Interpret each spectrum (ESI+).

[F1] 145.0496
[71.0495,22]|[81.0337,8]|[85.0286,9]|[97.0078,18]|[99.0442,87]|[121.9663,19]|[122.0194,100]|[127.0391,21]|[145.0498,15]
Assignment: The ion is C6H9O4+. RT = 952 s

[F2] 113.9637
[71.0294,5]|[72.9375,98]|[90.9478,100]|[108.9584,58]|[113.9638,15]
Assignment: Likely iron adduct ion: FeC2H4NO+. RT = 952 s

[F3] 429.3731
[71.0859,31] [C5H11+]|[81.0700,42] [C6H9+]|[85.1014,21] [C6H13+]|[93.0702,23] [C7H9+]|[95.0858,54] [C7H11+]|[97.1013,24] [C7H13+]|[105.0701,24] [C8H9+]|[107.0856,39] [C8H11+]|[109.1014,38] [C8H13+]|[119.0856,30] [C9H11+]|[121.1013,28] [C9H13+]|[123.0807,21] [C8H11O+]|[133.1016,37] [C10H13+]|[145.1018,27] [C11H13+]|[157.1014,26] [C12H13+]|[159.1170,28] [C12H15+]|[165.0915,41] [C10H13O2+]|[175.1119,35] [C12H15O+]|[189.1279,25] [C13H17O+]|[217.1593,21] [C15H21O+]|[411.3629,86] [C29H47O+ (loss of H2O)]|[429.3724,100] [C29H49O2+ precursor]
Assignment: Tentatively CCC(CCC(C)C1CCC2C3C(=O)C=C4CC(O)CCC4(C)C3CCC12C)C(C)C or a related isomer (C29H48O2, [M+H]+). Class: Steroids and steroid derivatives. RT = 952 s.
Candidates for C29H48O2 [M+H]+, with the chance of each: CCC(CCC(C)C1CCC2C3C(=O)C=C4CC(O)CCC4(C)C3CCC12C)C(C)C (0.21); Stigmastane-3,6-dione, CCC(CCC(C)C1CCC2C3CC(=O)C4CC(=O)CCC4(C)C3CCC12C)C(C)C (0.05); CCC(CCC(C)C1CCC2C3C(C=O)=C4CC(O)CCC4(C)C3CCC12C)C(C)C (0.05); CCC(CCC(C)C1CCC2C3C(=O)C(=O)C4CCCCC4(C)C3CCC12C)C(C)C (0.04); CC(C)C(CCO)CCC(C)C1CCC2C3C(=O)C=C4CCCCC4(C)C3CCC12C (0.03); other (0.62)

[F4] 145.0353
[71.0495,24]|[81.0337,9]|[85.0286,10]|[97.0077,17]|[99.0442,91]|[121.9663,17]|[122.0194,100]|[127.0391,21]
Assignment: Small ions: 85.0286 C4H5O2+. No formula scored well. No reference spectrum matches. RT = 953 s

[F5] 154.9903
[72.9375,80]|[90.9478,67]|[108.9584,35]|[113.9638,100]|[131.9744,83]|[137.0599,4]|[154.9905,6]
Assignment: Likely inorganic or metal-containing ion. RT = 953 s

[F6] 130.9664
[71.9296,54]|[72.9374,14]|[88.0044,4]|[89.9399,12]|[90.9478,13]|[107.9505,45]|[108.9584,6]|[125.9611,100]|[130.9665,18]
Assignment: Likely inorganic or metal-containing ion. RT = 954 s

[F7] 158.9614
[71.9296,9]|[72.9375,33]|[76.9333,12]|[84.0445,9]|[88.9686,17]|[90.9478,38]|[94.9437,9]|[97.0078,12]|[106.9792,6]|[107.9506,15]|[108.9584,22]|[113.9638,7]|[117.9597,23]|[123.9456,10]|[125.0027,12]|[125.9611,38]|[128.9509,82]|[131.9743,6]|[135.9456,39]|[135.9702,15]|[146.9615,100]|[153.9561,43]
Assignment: Likely inorganic or metal-containing ion. RT = 954 s

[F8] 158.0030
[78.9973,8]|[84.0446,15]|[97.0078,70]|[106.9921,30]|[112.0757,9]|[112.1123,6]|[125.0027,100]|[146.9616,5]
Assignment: No formula scored well. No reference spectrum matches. RT = 954 s

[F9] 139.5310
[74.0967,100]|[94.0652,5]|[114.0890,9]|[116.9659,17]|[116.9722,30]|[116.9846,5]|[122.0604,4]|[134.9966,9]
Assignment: No formula scored well. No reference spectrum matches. RT = 958 s

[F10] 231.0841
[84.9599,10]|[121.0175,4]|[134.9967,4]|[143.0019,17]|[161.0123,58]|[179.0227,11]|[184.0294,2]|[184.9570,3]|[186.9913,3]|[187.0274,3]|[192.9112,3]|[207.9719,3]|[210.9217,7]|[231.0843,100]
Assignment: Likely inorganic or metal-containing ion. A better scan would help confirm this. RT = 958 s

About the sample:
Organism: Solanum lycopersicum
Mass spectrometer: Q Exactive
Extract: moist swab (50% ethanol)
Method: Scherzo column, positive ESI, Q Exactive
Material: Surface
Study: Tomato Endophyte Positive Mode
